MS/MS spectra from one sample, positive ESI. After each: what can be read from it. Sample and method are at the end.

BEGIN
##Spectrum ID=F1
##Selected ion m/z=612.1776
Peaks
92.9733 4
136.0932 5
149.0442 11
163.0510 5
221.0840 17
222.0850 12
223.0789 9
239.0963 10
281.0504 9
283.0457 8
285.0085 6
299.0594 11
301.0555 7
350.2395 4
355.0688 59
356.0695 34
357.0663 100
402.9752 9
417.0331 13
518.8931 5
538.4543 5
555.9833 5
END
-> Likely siloxane background ion. This scan alone may not settle the call. Estimated probability 0.93. Eluted at 0.9 min.

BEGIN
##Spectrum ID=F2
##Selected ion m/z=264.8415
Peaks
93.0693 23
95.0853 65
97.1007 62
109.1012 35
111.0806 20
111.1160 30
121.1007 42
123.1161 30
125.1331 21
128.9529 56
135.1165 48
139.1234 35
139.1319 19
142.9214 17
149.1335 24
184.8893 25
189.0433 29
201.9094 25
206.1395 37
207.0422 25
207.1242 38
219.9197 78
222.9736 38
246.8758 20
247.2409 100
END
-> Not annotated. Eluted at 1.0 min.

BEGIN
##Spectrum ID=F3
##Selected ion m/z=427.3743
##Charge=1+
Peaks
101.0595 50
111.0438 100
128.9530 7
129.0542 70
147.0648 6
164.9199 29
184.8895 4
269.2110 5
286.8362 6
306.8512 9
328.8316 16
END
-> Tentative formulas, best first: C26H51O4+ (score 0.29, explains 46%). Small ions: 111.0438 C6H7O2+, 101.0595 C5H9O2+. Eluted at 0.7 min.

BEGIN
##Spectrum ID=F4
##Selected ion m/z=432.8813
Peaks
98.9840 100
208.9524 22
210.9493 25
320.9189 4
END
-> Likely inorganic or metal-containing ion. Estimated probability 0.80. Eluted at 0.4 min.

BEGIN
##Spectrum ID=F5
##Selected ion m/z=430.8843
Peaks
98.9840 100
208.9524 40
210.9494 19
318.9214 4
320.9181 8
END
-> Likely inorganic or metal-containing ion. Estimated probability 0.80. Eluted at 0.3 min.

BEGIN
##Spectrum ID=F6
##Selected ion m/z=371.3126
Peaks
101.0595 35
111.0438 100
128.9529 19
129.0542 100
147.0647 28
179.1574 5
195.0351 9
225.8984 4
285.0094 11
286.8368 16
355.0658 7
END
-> [M+H]+ of C22H42O4, probably Di(2-ethylhexyl) adipate, CCCCC(CC)COC(=O)CCCCC(=O)OCC(CC)CCCC. Class: Fatty Acyls. This scan alone may not settle the call. Estimated probability 0.72. Eluted at 0.5 min.
Fragment ions: 147.0647: C6H11O4+; 129.0542: C6H9O3+; 111.0438: C6H7O2+; 101.0595: C5H9O2+
Ranked candidates for C22H42O4 [M+H]+: 72% Di(2-ethylhexyl) adipate, CCCCC(CC)COC(=O)CCCCC(=O)OCC(CC)CCCC; 4% Dioctyl adipate, CCCCCCCCOC(=O)CCCCC(=O)OCCCCCCCC; 24% not listed

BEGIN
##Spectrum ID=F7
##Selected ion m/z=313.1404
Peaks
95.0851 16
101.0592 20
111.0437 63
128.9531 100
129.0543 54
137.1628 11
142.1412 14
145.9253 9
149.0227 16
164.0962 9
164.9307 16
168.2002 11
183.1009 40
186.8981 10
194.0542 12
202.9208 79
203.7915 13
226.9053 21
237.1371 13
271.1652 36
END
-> Best ion formula, uncertain: C19H21O4+. This scan alone may not settle the call. Eluted at 0.9 min.

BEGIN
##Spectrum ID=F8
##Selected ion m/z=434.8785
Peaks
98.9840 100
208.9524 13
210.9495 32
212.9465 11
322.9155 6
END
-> Likely inorganic or metal-containing ion. Estimated probability 0.80. Eluted at 0.8 min.

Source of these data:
Organism: Mus musculus
Instrument: LTQ Orbitrap Velos
Study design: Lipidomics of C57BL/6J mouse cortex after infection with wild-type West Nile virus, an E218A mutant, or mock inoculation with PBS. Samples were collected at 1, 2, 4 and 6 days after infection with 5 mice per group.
Preparation in this study: MPLEx chloroform/methanol extraction of homogenized cortex, lipid phase analysed by reversed-phase LC-MS/MS (C18 HSS T3 150 mm column), positive mode, LTQ Orbitrap Velos.
Extract: MPLEx chloroform/methanol, lipid phase
Time: 1 days
Strain: C57BL/6J
Material: brain cortex
Method: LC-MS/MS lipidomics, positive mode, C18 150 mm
Treatment: wild-type West Nile virus
Dataset: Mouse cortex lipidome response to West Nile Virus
